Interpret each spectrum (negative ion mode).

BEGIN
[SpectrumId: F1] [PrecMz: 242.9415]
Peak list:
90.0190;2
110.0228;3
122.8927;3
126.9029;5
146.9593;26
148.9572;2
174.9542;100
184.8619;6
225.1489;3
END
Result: Reads as inorganic or metal-containing ion. This scan alone may not settle the call. It comes off at 1043 s. Collision energy 25.

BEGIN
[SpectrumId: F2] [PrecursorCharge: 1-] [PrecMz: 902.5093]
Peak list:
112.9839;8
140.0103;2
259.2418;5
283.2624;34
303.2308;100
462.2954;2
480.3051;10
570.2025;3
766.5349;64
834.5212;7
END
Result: Likely the lipid PS 40:6 (C46H78NO10P, [M-H+HCOONa]-). Another ion of the same compound would help confirm this. It comes off at 630 s. Collision energy 25.
Peaks: 766.5349 = C43H77NO8P- (C4HNaO4 lost); 303.2308 = C20H31O2-; 283.2624 = C18H35O2-; 259.2418 = C19H31-; 112.9839 = C2H2NaO4-

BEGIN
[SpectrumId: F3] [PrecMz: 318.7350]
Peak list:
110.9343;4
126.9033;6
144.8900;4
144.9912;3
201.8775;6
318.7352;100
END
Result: Reads as inorganic or metal-containing ion. It comes off at 1200 s. Collision energy 25.

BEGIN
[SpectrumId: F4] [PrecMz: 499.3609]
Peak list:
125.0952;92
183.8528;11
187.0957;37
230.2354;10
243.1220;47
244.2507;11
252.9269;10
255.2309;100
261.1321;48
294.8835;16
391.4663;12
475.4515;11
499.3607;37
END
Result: Tentative formulas, best first: C22H52N4O6P- 0.47. It comes off at 581 s. Collision energy 25.

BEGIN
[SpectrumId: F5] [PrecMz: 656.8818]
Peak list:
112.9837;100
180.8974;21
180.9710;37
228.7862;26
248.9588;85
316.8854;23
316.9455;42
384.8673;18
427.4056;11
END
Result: Reads as inorganic or metal-containing ion. It comes off at 691 s. Collision energy 25.

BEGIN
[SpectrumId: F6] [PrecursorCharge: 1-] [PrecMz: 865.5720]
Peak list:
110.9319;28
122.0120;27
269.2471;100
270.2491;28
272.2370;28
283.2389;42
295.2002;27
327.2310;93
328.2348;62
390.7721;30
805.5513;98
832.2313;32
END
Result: Ion formula probably C48H83NO10P-. The selected precursor is its M+1 isotope peak. It comes off at 556 s. Collision energy 25.

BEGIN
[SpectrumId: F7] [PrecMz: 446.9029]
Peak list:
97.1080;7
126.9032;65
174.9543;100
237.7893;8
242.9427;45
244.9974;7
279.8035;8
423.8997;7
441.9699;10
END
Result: Reads as inorganic or metal-containing ion. This scan alone may not settle the call. It comes off at 947 s. Collision energy 25.

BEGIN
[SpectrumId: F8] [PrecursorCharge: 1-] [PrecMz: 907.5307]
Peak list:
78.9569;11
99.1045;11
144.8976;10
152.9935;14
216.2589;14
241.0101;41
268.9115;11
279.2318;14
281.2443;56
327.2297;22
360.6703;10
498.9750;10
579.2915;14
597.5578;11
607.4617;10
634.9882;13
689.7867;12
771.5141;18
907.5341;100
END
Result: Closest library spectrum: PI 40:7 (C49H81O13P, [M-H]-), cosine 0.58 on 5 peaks; too weak to name it. It comes off at 461 s. Collision energy 25.

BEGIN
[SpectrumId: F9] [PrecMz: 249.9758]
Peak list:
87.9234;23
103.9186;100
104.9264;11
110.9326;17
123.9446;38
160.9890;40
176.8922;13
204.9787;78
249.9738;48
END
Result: Reads as inorganic or metal-containing ion. It comes off at 610 s. Collision energy 25.

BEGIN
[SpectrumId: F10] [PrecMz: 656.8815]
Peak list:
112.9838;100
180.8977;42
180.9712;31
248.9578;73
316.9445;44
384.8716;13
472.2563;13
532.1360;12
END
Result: Reads as inorganic or metal-containing ion. It comes off at 956 s. Collision energy 25.

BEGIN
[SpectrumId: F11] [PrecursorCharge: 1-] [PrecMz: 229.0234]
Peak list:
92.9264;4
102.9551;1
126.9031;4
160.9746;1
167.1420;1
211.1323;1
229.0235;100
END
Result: Reads as inorganic or metal-containing ion. It comes off at 983 s. Collision energy 25.

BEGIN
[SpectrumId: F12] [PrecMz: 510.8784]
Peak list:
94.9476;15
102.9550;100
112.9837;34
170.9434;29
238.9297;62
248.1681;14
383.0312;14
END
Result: Reads as inorganic or metal-containing ion. It comes off at 657 s. Collision energy 25.

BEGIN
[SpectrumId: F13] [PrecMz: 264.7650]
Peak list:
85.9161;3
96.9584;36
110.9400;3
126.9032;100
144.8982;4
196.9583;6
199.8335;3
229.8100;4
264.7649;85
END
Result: Reads as inorganic or metal-containing ion. The spectrum may be mixed. It comes off at 1092 s. Collision energy 25.

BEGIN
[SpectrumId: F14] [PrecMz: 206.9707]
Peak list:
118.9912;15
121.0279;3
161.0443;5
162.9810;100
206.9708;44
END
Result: Neutral losses: CO2 to 162.9810. It comes off at 519 s. Collision energy 25.

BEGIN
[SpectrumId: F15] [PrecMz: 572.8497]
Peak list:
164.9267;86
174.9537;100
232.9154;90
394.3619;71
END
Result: Reads as inorganic or metal-containing ion. It comes off at 874 s. Collision energy 25.

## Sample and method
Organism or sample type: Mus musculus
MS platform: Thermo Q Exactive Plus Orbitrap
Sample: treatment: normal diet; material: liver; genotype: wild type; method: negative mode, reversed phase C18; time: 16 weeks; chromatography: Reversed phase; ACQUITY UPLC CSH C18 (100 x 2.1mm,1.7um)
Title: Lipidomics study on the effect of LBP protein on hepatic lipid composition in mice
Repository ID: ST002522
